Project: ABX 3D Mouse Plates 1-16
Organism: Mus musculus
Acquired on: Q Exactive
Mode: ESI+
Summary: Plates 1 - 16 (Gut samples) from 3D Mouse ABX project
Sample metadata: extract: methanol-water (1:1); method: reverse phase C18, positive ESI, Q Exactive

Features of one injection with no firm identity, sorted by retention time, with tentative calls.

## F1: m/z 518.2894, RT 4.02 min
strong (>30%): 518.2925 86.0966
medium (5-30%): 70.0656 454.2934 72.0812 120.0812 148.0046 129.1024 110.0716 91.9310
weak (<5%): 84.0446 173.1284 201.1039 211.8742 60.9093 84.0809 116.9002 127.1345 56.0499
Ion formula probably C27H45NNaO5S+.
Peak assignments: 518.2925: C27H45NNaO5S+ precursor; 454.2934: C26H41NNaO4+; 148.0046: C2H7NNaO3S+; 120.0812: C8H10N+; 86.0966: C5H12N+; 84.0809: C5H10N+; 84.0446: C4H6NO+; 72.0812: C4H10N+; 70.0656: C4H8N+; 56.0499: C3H6N+
Chance of each structure for C27H45NO5S [M+Na]+: CC(CCC(=O)NCCS(=O)(=O)O)C1CCC2C3CCC4CC(C=O)CCC4(C)C3CCC12C (in silico): 0.17; not listed: 0.83

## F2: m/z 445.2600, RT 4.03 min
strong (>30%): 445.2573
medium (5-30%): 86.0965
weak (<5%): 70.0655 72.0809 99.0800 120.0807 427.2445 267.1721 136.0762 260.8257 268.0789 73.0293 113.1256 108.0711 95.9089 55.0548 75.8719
Candidate ion formulas, none certain: C27H33N4O2+ (score 0.12, explains 55%). By mass alone: 136.0762 C8H10NO+, 120.0807 C8H10N+, 86.0965 C5H12N+, 73.0293 C3H5O2+, 72.0809 C4H10N+, 70.0655 C4H8N+, 55.0548 C4H7+. Possible markers: 136.0762 (tyrosine immonium), 120.0807 (phenylalanine immonium), 86.0965 (leucine or isoleucine immonium).

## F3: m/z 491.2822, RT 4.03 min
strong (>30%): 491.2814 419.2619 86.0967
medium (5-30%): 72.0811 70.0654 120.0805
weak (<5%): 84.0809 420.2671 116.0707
By mass alone: 120.0805 C8H10N+, 86.0967 C5H12N+, 84.0809 C5H10N+, 72.0811 C4H10N+, 70.0654 C4H8N+. Possible markers: 86.0967 (leucine or isoleucine immonium).

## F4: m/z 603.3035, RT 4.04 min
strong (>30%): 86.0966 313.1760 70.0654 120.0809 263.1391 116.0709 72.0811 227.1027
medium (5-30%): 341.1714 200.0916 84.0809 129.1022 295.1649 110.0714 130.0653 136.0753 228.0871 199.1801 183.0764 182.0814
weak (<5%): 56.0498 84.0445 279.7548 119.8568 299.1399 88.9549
C30H43N4O9+; most likely C30H42N4O9 as [M+H]+. No structure assigned. This scan alone may not settle the call.
Peak assignments: 341.1714: C16H25N2O6+; 313.1760: C15H25N2O5+; 299.1399: C17H19N2O3+; 295.1649: C15H23N2O4+; 263.1391: C14H19N2O3+; 228.0871: C10H14NO5+; 227.1027: C10H15N2O4+; 200.0916: C9H14NO4+; 199.1801: C11H23N2O+; 183.0764: C8H11N2O3+; 182.0814: C9H12NO3+; 136.0753: C8H10NO+; 130.0653: C9H8N+; 129.1022: C6H13N2O+; 120.0809: C8H10N+; 116.0709: C5H10NO2+; 110.0714: C5H8N3+; 86.0966: C5H12N+; 84.0809: C5H10N+; 84.0445: C4H6NO+; 72.0811: C4H10N+; 70.0654: C4H8N+; 56.0498: C3H6N+

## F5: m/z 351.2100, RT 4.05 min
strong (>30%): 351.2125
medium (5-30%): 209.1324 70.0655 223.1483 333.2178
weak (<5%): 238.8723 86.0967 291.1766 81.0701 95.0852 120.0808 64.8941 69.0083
Candidate ion formulas, none certain: C19H31N2O2S+ (score 0.73, explains 71%). If right, neutral C19H30N2O2S, [M+H]+. Assuming C19H31N2O2S+: main product ions: 120.0808 C8H10N+, 95.0852 C7H11+, 86.0967 C5H12N+, 81.0701 C6H9+, 70.0655 C4H8N+, 69.0083 C2HN2O+.

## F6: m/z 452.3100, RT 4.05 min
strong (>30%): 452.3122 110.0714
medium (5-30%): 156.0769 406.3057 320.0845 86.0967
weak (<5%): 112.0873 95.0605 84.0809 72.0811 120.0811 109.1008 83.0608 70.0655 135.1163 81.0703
Ion formula probably C24H42N3O5+.
Peak assignments: 452.3122: C24H42N3O5+ precursor; 406.3057: C23H40N3O3+; 156.0769: C6H10N3O2+; 135.1163: C10H15+; 120.0811: C8H10N+; 112.0873: C5H10N3+; 110.0714: C5H8N3+; 109.1008: C8H13+; 95.0605: C5H7N2+; 86.0967: C5H12N+; 84.0809: C5H10N+; 83.0608: C4H7N2+; 81.0703: C6H9+; 72.0811: C4H10N+; 70.0655: C4H8N+
Chance of each structure for C24H41N3O5 [M+H]+: O=C(O)CCCCCCCCCCCCCCCCC(=O)NC(Cc1cnc[nH]1)C(=O)O (in silico): 0.21; not listed: 0.79

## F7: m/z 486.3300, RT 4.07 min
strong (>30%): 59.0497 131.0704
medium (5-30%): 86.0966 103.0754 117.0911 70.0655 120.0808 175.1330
By mass alone: 131.0704 C6H11O3+, 120.0808 C8H10N+, 117.0911 C6H13O2+, 103.0754 C5H11O2+, 86.0966 C5H12N+, 70.0655 C4H8N+, 59.0497 C3H7O+. Possible markers: 86.0966 (leucine or isoleucine immonium).

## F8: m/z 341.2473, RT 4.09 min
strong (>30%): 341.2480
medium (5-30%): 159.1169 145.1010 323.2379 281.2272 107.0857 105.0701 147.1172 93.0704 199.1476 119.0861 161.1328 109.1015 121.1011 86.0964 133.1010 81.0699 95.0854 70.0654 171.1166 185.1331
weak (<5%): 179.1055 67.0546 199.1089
Precursor loses H2O to 323.2379, C2H4O2 to 281.2272. By mass alone: 171.1166 C13H15+, 161.1328 C12H17+, 159.1169 C12H15+, 147.1172 C11H15+, 145.1010 C11H13+, 133.1010 C10H13+, 121.1011 C9H13+, 119.0861 C9H11+, 109.1015 C8H13+, 107.0857 C8H11+, 105.0701 C8H9+, 95.0854 C7H11+, 93.0704 C7H9+, 86.0964 C5H12N+, 81.0699 C6H9+, 70.0654 C4H8N+, 67.0546 C5H7+. Possible markers: 86.0964 (leucine or isoleucine immonium), 70.0654 (proline immonium).

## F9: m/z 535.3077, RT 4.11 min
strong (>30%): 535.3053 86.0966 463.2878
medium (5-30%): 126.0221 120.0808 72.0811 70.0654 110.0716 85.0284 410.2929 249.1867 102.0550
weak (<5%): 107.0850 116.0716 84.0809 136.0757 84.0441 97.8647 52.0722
By mass alone: 136.0757 C8H10NO+, 120.0808 C8H10N+, 107.0850 C8H11+, 102.0550 C4H8NO2+, 86.0966 C5H12N+, 85.0284 C4H5O2+, 84.0809 C5H10N+, 84.0441 C4H6NO+, 72.0811 C4H10N+, 70.0654 C4H8N+. Possible markers: 120.0808 (phenylalanine immonium), 86.0966 (leucine or isoleucine immonium), 70.0654 (proline immonium).

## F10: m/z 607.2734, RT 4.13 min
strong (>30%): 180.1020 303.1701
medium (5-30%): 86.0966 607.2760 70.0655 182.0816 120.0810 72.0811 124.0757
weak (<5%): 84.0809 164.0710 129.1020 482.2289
Ion formula probably C30H40N4NaO8+. This ion alone may not settle the call.
Peak assignments: 607.2760: C30H40N4NaO8+ precursor; 303.1701: C17H23N2O3+; 182.0816: C9H12NO3+; 180.1020: C10H14NO2+; 164.0710: C9H10NO2+; 129.1020: C6H13N2O+; 124.0757: C7H10NO+; 120.0810: C8H10N+; 86.0966: C5H12N+; 84.0809: C5H10N+; 72.0811: C4H10N+; 70.0655: C4H8N+

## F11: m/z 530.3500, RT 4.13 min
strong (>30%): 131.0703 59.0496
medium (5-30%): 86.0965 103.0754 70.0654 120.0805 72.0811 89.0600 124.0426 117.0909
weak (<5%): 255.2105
Candidate ion formulas, none certain: C28H52NO6S+ (score 0.38, explains 87%). By mass alone: 131.0703 C6H11O3+, 120.0805 C8H10N+, 103.0754 C5H11O2+, 89.0600 C4H9O2+, 86.0965 C5H12N+, 72.0811 C4H10N+, 70.0654 C4H8N+, 59.0496 C3H7O+. Possible markers: 86.0965 (leucine or isoleucine immonium).

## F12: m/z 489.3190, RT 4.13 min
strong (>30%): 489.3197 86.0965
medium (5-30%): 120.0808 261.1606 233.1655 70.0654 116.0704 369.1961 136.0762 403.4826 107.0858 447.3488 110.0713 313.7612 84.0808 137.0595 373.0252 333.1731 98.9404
By mass alone: 136.0762 C8H10NO+, 120.0808 C8H10N+, 116.0704 C5H10NO2+, 110.0713 C5H8N3+, 107.0858 C8H11+, 86.0965 C5H12N+, 84.0808 C5H10N+, 70.0654 C4H8N+. Possible markers: 120.0808 (phenylalanine immonium), 86.0965 (leucine or isoleucine immonium).

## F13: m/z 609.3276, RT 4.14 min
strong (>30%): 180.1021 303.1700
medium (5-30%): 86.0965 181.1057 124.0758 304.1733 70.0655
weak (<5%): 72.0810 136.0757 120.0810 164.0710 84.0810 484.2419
Ion formula probably C33H45N4O7+.
Peak assignments: 303.1700: C17H23N2O3+; 180.1021: C10H14NO2+; 164.0710: C9H10NO2+; 136.0757: C8H10NO+; 124.0758: C7H10NO+; 120.0810: C8H10N+; 86.0965: C5H12N+; 84.0810: C5H10N+; 72.0810: C4H10N+; 70.0655: C4H8N+

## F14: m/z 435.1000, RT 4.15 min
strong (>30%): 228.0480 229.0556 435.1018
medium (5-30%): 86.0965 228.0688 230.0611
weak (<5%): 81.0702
Candidate ion formulas, none certain: C23H19N2O5S+ (score 0.12, explains 91%); C21H20N2NaO5S+ (score 0.11, explains 91%). By mass alone: 86.0965 C5H12N+. Possible markers: 86.0965 (leucine or isoleucine immonium).

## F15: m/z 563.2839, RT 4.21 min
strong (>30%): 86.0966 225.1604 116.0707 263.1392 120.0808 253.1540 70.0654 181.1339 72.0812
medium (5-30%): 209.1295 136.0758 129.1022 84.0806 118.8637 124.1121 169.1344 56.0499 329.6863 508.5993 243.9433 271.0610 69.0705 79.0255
Ion formula probably C29H40N4NaO6+. This ion alone may not settle the call.
Peak assignments: 263.1392: C14H19N2O3+; 253.1540: C13H21N2O3+; 225.1604: C12H21N2O2+; 181.1339: C10H17N2O+; 169.1344: C9H17N2O+; 136.0758: C8H10NO+; 129.1022: C6H13N2O+; 124.1121: C8H14N+; 120.0808: C8H10N+; 116.0707: C5H10NO2+; 86.0966: C5H12N+; 84.0806: C5H10N+; 72.0812: C4H10N+; 70.0654: C4H8N+; 69.0705: C5H9+; 56.0499: C3H6N+
